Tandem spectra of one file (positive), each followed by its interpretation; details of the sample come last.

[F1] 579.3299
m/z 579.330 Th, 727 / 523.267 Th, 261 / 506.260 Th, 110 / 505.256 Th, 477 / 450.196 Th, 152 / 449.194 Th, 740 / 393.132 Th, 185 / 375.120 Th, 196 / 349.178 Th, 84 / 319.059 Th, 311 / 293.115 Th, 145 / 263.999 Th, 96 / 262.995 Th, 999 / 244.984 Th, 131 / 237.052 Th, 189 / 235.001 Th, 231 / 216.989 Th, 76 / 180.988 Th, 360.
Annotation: Mass differences fit C4H8 to 523.267. Best ion formula, uncertain: C28H52O10P+. Estimated probability 0.67. Elutes at 319 s.

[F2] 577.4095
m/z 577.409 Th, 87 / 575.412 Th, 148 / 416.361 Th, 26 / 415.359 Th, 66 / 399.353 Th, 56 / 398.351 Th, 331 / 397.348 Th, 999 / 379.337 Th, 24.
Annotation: Mass differences fit C6H12O6 to 397.348. Best ion formula, uncertain: C34H57O7+. This scan alone may not settle the call. Estimated probability 0.78. Elutes at 306 s.
Candidates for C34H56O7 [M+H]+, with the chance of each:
CC1CCC2(CC3CC4C5CCC6CC(OC7OC(CO)C(O)C(O)C7O)CCC6(C)C5CCC4(C)C3C2C)OC1 (16%)
CC(C)C(C)CCC(C)C1CCC2C3CC=C4CC(OC5OC(CO)C(O)C(O)C5O)CCC4(C)C3C(=O)CC12C (10%)
not listed (74%)

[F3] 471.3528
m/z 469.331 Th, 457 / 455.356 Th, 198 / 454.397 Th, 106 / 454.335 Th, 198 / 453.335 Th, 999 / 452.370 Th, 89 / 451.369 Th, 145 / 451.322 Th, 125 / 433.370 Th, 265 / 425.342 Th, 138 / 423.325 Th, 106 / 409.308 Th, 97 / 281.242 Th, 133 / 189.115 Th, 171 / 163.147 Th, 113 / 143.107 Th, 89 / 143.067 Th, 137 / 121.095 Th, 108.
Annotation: By mass alone: 143.107 C8H15O2+. No confident formula. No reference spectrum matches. Elutes at 311 s.

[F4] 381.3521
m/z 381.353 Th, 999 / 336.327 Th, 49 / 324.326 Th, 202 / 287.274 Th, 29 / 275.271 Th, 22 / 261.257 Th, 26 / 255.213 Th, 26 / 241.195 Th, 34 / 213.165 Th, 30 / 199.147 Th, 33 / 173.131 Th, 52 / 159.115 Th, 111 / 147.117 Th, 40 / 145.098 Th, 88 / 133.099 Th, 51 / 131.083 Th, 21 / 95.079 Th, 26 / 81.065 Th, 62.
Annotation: Best ion formula, uncertain: C28H45+. This scan alone may not settle the call. Elutes at 305 s.

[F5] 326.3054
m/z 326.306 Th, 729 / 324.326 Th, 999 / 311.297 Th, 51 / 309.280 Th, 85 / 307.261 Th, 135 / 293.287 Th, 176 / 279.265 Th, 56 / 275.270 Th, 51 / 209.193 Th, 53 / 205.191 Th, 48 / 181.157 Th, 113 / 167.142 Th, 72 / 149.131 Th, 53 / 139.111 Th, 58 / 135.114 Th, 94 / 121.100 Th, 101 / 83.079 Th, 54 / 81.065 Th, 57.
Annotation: Best ion formula, uncertain: C20H40NO2+. Elutes at 305 s.

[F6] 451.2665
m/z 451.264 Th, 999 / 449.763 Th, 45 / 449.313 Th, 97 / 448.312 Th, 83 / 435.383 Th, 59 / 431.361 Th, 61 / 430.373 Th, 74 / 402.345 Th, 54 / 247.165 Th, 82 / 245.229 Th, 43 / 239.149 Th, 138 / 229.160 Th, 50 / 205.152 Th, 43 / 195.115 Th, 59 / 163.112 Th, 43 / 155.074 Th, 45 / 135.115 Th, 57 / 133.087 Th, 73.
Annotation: Best ion formula, uncertain: C23H40NaO7+. This ion alone may not settle the call. Elutes at 309 s.

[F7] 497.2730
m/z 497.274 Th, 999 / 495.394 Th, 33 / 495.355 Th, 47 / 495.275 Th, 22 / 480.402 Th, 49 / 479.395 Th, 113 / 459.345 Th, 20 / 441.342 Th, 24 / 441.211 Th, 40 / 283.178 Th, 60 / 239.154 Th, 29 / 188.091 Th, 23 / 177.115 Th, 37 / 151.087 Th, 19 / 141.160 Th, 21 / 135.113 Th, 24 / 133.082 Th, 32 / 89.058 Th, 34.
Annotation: Mass differences fit C4H8 to 441.211. Composition C24H42NaO9+; not identified further. This ion alone may not settle the call. Elutes at 304 s.

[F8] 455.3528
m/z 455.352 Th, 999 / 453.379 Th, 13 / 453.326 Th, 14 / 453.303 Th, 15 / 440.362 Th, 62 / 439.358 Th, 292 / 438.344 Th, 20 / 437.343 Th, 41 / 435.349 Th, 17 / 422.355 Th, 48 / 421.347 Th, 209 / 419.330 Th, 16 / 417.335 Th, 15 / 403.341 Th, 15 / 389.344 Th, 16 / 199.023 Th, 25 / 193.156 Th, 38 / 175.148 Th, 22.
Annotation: Mass differences fit H2O to 437.343. Best ion formula, uncertain: C30H47O3+. This scan alone may not settle the call. Elutes at 318 s.

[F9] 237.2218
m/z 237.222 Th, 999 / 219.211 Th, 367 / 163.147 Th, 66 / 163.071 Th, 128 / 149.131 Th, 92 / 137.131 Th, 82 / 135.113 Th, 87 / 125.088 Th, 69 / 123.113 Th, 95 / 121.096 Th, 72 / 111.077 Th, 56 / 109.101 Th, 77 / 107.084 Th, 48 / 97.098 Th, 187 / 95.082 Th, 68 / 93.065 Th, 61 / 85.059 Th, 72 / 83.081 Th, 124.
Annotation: Mass differences fit H2O to 219.211. Composition C16H29O+; not identified further. Elutes at 312 s.

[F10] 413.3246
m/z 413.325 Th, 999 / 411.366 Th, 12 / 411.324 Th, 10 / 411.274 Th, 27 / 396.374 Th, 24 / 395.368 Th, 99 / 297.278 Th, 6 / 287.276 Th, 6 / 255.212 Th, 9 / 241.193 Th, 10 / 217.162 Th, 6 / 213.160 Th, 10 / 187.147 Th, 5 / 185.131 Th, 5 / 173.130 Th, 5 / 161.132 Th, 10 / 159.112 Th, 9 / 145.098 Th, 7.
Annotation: Best ion formula, uncertain: C22H46NaO5+. This ion alone may not settle the call. Elutes at 303 s.

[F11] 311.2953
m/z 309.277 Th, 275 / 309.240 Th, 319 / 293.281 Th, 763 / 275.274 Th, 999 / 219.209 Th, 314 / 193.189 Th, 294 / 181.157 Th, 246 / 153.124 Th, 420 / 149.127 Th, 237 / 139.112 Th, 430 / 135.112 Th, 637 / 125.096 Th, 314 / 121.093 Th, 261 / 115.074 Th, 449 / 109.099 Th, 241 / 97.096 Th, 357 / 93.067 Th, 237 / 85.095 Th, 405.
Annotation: Mass differences fit 2 H2O to 275.274. No confident formula. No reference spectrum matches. Elutes at 306 s.

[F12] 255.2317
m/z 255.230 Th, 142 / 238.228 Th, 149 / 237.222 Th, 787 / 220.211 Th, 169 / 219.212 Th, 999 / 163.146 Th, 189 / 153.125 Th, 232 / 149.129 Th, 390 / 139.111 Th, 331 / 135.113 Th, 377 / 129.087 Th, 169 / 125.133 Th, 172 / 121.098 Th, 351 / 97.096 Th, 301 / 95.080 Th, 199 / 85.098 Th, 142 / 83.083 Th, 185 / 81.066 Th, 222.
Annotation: Mass differences fit H2O to 237.222, 2 H2O to 219.212. Composition C16H31O2+; not identified further. Elutes at 314 s.

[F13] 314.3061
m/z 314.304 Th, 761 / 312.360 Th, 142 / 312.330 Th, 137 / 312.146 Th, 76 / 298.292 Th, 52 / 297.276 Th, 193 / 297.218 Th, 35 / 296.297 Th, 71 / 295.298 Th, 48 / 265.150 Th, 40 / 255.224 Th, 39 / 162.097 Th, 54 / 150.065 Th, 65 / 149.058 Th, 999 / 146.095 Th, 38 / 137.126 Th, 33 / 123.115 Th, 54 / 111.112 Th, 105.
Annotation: Mass differences fit NH3 to 297.276. Best ion formula, uncertain: C19H40NO2+. Elutes at 310 s.

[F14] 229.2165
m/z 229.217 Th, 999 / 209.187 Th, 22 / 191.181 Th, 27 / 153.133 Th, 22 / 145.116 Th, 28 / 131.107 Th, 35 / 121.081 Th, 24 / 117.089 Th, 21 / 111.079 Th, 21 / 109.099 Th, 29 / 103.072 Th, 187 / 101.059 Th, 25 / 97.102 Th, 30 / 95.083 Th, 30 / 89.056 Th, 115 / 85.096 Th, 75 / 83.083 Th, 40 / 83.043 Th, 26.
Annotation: Composition C14H29O2+; not identified further. This scan alone may not settle the call. Elutes at 305 s.

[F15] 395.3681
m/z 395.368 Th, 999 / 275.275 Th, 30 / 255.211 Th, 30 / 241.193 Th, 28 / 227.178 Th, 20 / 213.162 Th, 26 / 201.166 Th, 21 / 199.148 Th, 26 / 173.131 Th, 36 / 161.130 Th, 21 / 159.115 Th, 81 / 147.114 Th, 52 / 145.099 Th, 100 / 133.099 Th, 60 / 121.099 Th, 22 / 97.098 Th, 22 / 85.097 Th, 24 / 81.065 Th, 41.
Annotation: Best ion formula, uncertain: C29H47+. Estimated probability 0.88. Elutes at 311 s.
Candidates, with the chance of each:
Ikshusterol, CCC(CCC(C)C1CCC2C3C(O)C=C4CC(O)CCC4(C)C3CCC12C)C(C)C as [M+H-2H2O]+ (19%)
Stigmast-4-ene-3,6-diol, CCC(CCC(C)C1CCC2C3CC(O)C4=CC(O)CCC4(C)C3CCC12C)C(C)C as [M+H-2H2O]+ (4%)
CCC(CCC(C)C1CCC2C3C=CC4=CC=CCC4(C)C3CCC12C)C(C)C as [M+H]+ (4%)
not listed (73%)

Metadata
Organism or sample type: Homo sapiens
MS platform: maXis
Material: skin
Clinical group: healthy
Dataset: DrugMetabolism
